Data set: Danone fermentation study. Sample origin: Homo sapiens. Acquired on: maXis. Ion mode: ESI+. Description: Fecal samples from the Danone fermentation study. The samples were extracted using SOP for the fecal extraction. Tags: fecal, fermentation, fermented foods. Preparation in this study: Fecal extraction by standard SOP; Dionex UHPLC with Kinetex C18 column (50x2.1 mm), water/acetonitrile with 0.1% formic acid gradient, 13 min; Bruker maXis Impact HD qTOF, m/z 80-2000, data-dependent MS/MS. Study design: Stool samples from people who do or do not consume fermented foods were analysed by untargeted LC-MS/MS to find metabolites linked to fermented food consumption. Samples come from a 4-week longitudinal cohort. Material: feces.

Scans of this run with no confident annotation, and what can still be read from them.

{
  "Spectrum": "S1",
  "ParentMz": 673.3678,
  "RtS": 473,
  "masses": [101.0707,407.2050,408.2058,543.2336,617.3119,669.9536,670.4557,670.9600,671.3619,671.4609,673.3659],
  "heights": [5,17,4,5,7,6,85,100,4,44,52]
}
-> Ion formula probably C39H54NaO8+. Another ion of the same compound would help confirm this. Much of the strong signal is not assigned to this ion.

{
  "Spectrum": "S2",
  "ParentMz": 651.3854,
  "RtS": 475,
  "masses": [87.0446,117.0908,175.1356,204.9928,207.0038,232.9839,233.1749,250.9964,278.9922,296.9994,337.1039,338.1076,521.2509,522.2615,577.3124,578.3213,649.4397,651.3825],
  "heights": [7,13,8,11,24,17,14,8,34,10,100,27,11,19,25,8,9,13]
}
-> Ion formula probably C39H55O8+. A better scan would help confirm this.

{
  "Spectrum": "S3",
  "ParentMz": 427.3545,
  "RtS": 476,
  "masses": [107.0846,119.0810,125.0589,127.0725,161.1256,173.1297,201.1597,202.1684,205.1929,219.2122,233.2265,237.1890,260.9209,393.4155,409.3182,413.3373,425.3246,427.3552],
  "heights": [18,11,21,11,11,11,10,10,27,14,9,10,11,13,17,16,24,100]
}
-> Ion formula probably C29H47O2+. A better scan would help confirm this.

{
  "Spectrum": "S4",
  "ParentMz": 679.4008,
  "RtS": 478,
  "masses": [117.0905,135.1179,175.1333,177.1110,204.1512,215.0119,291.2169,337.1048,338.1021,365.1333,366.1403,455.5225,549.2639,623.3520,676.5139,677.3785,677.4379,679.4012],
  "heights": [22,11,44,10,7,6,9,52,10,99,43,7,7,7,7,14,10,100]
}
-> Ion formula probably C37H59O11+. A better scan would help confirm this.

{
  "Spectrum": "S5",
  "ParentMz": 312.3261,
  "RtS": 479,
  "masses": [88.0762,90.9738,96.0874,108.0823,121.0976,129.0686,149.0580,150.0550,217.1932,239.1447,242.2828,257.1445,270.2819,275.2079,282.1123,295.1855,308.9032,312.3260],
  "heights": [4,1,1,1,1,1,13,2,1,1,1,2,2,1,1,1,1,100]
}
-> Ion formula probably C20H42NO+.

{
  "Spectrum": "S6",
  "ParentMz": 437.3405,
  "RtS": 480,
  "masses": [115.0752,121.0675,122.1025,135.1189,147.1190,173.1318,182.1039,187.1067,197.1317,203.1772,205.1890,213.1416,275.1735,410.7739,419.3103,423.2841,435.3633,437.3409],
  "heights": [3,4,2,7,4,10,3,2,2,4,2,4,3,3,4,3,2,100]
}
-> Ion formula probably C30H45O2+.

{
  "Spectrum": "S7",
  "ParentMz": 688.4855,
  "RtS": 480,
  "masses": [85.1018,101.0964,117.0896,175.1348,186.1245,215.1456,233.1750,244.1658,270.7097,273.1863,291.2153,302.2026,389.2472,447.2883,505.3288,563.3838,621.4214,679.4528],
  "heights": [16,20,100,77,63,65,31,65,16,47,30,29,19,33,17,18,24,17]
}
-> Low-mass fragments fit 101.0964 C6H13O+, 85.1018 C6H13+. No formula scored well. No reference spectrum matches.

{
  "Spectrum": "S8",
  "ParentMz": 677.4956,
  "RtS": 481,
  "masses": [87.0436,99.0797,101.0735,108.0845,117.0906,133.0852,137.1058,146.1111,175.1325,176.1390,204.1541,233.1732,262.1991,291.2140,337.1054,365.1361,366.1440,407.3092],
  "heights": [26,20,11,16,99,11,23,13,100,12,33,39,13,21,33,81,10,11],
  "ion": ["C4H7O2+","C6H11O+","","","C6H13O2+","","","","C9H19O3+","","","C12H25O4+","","","","","",""]
}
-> Ion formula probably C40H69O8+. A better scan would help confirm this. Estimated probability 0.81.

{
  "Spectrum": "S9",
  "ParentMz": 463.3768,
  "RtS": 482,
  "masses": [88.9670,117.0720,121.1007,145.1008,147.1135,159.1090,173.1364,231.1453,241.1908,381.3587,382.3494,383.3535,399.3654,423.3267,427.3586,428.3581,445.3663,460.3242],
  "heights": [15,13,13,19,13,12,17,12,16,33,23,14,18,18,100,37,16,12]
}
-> Ion formula probably C29H51O4+. Much of the strong signal is not assigned to this ion.

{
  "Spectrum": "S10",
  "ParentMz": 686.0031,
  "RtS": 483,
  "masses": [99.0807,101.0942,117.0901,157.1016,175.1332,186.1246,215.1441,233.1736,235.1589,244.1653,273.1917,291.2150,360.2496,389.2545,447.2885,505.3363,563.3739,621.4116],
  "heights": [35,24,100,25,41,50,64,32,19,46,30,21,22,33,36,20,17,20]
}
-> Low-mass fragments fit 157.1016 C12H13+, 99.0807 C6H11O+. No formula scored well. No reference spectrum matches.

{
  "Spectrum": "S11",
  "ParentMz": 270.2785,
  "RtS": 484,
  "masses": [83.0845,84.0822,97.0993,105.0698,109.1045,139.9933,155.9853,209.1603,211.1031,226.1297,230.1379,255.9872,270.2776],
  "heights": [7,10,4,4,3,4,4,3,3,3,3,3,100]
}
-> Ion formula probably C17H36NO+. A better scan would help confirm this.

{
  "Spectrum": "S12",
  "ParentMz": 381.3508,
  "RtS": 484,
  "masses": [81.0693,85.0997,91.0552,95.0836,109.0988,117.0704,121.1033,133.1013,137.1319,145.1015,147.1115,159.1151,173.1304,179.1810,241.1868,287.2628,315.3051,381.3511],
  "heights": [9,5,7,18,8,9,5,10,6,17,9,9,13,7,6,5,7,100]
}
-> The ion is C28H45+. A better scan would help confirm this.

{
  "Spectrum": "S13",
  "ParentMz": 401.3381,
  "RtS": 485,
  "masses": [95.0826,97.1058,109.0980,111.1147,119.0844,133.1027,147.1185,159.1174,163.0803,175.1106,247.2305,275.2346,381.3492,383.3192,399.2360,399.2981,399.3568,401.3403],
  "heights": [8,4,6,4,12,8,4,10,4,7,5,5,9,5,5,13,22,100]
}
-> Low-mass fragments fit 159.1174 C12H15+, 119.0844 C9H11+. No formula scored well. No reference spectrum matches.

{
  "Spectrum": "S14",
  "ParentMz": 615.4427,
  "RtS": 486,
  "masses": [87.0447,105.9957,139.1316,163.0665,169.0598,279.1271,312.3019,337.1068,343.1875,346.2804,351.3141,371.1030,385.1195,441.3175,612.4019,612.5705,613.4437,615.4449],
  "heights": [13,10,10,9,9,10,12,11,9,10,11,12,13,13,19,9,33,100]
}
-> Low-mass fragments fit 169.0598 C7H9N2O3+, 87.0447 C4H7O2+. No formula scored well. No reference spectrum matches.

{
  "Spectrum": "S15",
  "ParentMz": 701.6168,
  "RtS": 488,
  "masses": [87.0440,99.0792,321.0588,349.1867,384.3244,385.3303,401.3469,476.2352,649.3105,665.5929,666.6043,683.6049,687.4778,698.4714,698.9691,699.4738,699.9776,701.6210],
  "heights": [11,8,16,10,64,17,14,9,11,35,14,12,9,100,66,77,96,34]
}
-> Ion formula probably C44H81N2O4+. A better scan would help confirm this. Much of the strong signal is not assigned to this ion.
